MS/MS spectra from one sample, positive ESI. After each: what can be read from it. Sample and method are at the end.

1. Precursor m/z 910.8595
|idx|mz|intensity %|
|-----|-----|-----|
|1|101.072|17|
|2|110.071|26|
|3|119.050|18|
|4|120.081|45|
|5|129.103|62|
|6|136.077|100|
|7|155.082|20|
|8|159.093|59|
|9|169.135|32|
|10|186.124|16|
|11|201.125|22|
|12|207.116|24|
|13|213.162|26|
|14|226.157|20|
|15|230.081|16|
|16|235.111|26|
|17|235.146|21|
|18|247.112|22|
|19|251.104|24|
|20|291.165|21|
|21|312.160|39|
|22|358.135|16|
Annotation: By mass alone: 101.072 C4H9N2O+. Formula: undetermined. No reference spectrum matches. RT 330 s.

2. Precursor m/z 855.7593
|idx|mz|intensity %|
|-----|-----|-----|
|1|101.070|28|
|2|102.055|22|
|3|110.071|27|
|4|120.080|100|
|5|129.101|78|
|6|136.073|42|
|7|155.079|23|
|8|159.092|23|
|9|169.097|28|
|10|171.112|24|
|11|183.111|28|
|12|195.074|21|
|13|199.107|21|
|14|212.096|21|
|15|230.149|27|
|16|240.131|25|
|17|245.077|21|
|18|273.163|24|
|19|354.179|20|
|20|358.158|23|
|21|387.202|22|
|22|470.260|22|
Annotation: By mass alone: 102.055 C4H8NO2+, 101.070 C4H9N2O+. Formula: undetermined. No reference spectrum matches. RT 347 s.

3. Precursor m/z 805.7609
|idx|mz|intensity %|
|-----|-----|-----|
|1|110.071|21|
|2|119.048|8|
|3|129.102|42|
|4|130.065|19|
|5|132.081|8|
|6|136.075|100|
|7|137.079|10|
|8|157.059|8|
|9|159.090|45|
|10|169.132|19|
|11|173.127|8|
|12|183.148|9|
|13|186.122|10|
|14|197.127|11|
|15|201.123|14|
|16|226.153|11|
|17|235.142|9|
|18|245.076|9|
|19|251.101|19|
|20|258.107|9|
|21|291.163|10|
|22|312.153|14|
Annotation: By mass alone: 132.081 C9H10N+. Formula: undetermined. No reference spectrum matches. RT 326 s.

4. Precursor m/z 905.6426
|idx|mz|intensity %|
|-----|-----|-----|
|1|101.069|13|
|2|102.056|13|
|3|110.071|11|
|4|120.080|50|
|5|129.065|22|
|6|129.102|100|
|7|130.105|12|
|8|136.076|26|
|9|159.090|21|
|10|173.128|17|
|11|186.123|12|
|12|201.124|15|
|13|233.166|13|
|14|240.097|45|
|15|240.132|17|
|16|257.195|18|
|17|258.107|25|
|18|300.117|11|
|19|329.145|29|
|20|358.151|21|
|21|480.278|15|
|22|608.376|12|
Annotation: By mass alone: 102.056 C4H8NO2+, 101.069 C4H9N2O+. Formula: undetermined. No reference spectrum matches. RT 320 s.

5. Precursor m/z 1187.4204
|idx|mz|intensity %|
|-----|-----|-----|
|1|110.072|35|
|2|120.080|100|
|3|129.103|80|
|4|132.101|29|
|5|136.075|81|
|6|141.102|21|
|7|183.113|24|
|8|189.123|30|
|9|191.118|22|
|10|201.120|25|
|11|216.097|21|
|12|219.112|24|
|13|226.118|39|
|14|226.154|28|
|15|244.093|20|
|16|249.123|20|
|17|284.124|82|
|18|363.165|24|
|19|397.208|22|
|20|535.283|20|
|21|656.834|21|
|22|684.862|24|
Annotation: Formula: undetermined. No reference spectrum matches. RT 394 s.

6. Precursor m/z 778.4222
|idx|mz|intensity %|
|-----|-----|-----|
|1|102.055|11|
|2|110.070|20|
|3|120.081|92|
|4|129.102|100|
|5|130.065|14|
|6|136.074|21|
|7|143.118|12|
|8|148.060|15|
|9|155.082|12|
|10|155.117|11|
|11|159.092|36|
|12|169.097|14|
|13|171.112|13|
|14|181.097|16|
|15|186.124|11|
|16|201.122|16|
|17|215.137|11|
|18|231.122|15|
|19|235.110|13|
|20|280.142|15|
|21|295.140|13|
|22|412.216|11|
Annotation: By mass alone: 102.055 C4H8NO2+. Formula: undetermined. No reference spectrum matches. RT 365 s.

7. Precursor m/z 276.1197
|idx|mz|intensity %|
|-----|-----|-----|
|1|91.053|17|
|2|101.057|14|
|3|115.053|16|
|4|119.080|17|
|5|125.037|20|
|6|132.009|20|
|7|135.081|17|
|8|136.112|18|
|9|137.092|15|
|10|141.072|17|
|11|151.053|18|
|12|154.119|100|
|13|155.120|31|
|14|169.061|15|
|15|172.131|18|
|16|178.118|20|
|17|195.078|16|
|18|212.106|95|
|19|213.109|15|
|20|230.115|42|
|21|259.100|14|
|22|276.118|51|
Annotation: Mass differences fit CH2O2 to 230.115, CH2O2 + H2O to 212.106. By mass alone: 136.112 C9H14N+, 119.080 C4H11N2O2+. Formula: undetermined. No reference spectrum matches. RT 214 s.

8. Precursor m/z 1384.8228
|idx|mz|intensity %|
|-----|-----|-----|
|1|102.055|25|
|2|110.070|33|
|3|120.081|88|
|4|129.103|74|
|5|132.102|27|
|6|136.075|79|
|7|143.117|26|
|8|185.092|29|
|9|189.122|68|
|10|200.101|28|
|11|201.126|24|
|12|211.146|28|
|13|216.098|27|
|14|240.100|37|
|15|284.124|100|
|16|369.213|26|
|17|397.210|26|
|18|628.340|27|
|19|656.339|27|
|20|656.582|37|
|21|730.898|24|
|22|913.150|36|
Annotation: By mass alone: 102.055 C4H8NO2+. Formula: undetermined. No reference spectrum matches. RT 393 s.

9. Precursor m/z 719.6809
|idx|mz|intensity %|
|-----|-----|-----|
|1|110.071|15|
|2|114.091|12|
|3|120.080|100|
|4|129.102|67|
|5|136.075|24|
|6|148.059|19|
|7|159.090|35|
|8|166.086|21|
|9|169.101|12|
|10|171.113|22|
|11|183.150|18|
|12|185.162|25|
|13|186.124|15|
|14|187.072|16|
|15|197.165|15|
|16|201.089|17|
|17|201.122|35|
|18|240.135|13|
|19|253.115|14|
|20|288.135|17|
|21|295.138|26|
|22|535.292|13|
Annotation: Formula: undetermined. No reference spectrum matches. RT 362 s.

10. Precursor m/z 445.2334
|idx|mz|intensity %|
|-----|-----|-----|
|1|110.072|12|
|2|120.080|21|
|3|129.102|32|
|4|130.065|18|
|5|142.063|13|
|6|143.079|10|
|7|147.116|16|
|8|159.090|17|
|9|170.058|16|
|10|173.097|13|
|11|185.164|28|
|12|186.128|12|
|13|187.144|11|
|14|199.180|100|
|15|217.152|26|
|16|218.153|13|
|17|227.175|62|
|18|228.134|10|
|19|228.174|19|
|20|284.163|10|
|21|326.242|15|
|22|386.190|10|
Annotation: By mass alone: 130.065 C9H8N+. Formula: undetermined. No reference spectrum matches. RT 259 s.

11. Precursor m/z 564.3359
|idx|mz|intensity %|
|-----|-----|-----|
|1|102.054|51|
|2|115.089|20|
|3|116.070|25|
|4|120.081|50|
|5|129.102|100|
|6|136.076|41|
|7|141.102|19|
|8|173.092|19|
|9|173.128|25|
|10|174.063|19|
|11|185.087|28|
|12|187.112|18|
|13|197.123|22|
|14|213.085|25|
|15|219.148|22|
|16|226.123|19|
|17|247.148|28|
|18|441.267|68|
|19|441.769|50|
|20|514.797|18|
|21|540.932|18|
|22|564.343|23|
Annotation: By mass alone: 116.070 C5H10NO2+, 102.054 C4H8NO2+. Formula: undetermined. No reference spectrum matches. RT 223 s.

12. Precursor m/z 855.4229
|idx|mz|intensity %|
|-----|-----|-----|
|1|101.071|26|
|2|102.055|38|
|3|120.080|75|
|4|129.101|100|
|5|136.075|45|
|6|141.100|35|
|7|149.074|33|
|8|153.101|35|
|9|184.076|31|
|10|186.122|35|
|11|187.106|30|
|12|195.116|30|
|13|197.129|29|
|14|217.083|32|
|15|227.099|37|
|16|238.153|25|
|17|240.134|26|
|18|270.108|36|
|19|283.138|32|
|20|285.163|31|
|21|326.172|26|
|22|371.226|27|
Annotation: By mass alone: 102.055 C4H8NO2+, 101.071 C4H9N2O+. Formula: undetermined. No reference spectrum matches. RT 346 s.

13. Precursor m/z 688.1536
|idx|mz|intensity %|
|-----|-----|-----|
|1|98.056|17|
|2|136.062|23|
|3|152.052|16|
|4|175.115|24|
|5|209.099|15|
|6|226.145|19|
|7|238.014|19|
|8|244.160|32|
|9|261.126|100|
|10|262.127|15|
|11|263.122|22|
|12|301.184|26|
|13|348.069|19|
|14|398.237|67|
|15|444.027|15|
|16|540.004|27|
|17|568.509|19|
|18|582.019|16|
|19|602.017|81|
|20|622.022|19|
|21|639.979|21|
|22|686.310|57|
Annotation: Tentatively 3'-Dephosphocoenzyme A, CC(C)(COP(=O)(O)OP(=O)(O)OCC1OC(n2cnc3c(N)ncnc32)C(O)C1O)C(O)C(=O)NCCC(=O)NCCS (C21H35N7O13P2S, [M+H]+). (p = 0.58). RT 72 s.
Annotated peaks: m/z 152.052 C8H10NS+; m/z 175.115 C9H19OS+
Possible structures for C21H35N7O13P2S [M+H]+ (probability): 3'-Dephosphocoenzyme A, CC(C)(COP(=O)(O)OP(=O)(O)OCC1OC(n2cnc3c(N)ncnc32)C(O)C1O)C(O)C(=O)NCCC(=O)NCCS: 58%; not listed: 42%

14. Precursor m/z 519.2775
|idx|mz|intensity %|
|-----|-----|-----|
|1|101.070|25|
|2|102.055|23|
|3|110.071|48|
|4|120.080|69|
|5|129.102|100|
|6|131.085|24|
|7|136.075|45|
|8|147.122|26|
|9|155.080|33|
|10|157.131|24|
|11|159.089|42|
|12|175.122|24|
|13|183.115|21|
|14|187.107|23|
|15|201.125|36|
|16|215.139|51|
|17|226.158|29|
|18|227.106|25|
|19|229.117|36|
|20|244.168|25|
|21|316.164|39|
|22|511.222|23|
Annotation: By mass alone: 102.055 C4H8NO2+, 101.070 C4H9N2O+. Formula: undetermined. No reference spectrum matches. RT 277 s.

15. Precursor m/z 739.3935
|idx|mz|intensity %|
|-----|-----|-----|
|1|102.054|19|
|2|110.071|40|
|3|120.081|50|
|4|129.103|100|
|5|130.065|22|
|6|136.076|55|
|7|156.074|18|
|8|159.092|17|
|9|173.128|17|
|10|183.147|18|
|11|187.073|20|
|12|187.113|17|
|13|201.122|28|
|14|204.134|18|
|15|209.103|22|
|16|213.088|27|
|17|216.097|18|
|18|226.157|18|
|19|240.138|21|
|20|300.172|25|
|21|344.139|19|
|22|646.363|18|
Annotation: By mass alone: 130.065 C9H8N+, 102.054 C4H8NO2+. Formula: undetermined. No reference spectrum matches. RT 322 s.

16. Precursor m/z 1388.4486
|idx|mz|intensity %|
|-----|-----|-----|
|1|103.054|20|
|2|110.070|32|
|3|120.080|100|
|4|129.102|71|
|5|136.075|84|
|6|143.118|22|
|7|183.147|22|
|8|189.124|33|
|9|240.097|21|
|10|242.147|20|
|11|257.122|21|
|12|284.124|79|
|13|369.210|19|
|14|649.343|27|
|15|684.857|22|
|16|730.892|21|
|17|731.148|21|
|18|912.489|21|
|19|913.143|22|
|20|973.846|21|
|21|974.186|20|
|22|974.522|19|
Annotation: Formula: undetermined. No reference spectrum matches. RT 391 s.

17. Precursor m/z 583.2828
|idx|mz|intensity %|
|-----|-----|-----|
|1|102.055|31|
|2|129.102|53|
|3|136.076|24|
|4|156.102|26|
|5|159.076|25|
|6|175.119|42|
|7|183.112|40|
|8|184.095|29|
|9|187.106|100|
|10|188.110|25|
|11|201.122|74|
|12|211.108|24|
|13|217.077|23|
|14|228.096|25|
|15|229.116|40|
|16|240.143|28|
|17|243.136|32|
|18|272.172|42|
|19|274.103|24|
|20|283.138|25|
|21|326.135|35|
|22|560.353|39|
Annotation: By mass alone: 102.055 C4H8NO2+. Formula: undetermined. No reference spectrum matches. RT 226 s.

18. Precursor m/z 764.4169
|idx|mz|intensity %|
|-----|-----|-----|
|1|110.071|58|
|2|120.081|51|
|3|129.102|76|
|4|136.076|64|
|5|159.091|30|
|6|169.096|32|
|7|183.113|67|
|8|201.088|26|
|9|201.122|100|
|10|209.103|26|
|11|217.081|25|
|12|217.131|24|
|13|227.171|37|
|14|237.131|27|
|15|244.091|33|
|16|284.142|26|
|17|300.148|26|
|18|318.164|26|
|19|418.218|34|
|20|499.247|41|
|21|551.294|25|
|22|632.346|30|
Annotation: Formula: undetermined. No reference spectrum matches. RT 344 s.

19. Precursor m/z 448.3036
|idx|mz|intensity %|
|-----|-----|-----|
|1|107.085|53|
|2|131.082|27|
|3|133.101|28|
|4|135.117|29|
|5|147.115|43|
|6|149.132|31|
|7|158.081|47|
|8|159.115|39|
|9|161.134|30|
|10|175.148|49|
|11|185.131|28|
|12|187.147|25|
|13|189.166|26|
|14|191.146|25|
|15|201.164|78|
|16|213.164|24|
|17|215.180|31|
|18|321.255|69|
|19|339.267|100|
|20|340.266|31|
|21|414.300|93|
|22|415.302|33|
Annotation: Tentatively glycocholic acid, CC(CCC(=O)NCC(=O)O)C1CCC2C3C(O)CC4CC(O)CCC4(C)C3CC(O)C12C or a related isomer (C26H43NO6, [M+H-H2O]+). (p = 0.64). RT 380 s.
Annotated peaks: m/z 107.085 C8H11+; m/z 133.101 C10H13+; m/z 135.117 C10H15+; m/z 147.115 C11H15+; m/z 149.132 C11H17+; m/z 158.081 C7H12NO3+; m/z 159.115 C12H15+; m/z 161.134 C12H17+; m/z 175.148 C13H19+; m/z 185.131 C14H17+; m/z 187.147 C14H19+; m/z 201.164 C15H21+; m/z 213.164 C16H21+; m/z 215.180 C16H23+; m/z 321.255 C24H33+ (C2H9NO5 lost); m/z 339.267 C24H35O+ (C2H7NO4 lost); m/z 340.266 C23H34NO+ (C3H8O4 lost)

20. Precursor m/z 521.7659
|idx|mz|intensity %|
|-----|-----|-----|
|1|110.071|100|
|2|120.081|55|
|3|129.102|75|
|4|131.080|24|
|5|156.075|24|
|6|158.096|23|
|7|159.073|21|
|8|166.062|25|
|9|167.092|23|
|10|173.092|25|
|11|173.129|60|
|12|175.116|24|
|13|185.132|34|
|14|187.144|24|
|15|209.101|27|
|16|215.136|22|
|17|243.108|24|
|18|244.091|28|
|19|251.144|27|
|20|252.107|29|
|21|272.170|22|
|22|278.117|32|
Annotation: By mass alone: 131.080 C5H11N2O2+. Formula: undetermined. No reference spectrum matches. RT 259 s.

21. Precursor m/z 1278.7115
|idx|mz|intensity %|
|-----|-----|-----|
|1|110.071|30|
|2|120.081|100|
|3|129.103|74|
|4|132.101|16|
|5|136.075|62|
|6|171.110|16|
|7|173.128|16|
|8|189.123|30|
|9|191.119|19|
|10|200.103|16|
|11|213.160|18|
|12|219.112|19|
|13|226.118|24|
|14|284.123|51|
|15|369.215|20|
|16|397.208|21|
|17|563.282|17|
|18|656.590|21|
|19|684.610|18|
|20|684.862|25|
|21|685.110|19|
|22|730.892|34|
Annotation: Formula: undetermined. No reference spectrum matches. RT 394 s.

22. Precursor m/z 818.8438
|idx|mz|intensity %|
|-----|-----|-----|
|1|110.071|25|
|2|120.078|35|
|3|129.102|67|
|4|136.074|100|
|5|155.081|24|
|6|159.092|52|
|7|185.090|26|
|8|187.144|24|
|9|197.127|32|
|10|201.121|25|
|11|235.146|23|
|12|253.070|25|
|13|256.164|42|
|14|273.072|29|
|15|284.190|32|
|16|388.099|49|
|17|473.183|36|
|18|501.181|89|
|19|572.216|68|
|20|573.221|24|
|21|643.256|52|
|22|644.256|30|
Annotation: Formula: undetermined. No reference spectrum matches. RT 331 s.

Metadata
Source: Homo sapiens
Acquired on: maXis
This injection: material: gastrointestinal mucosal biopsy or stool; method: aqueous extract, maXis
Title: Human dataset
MassIVE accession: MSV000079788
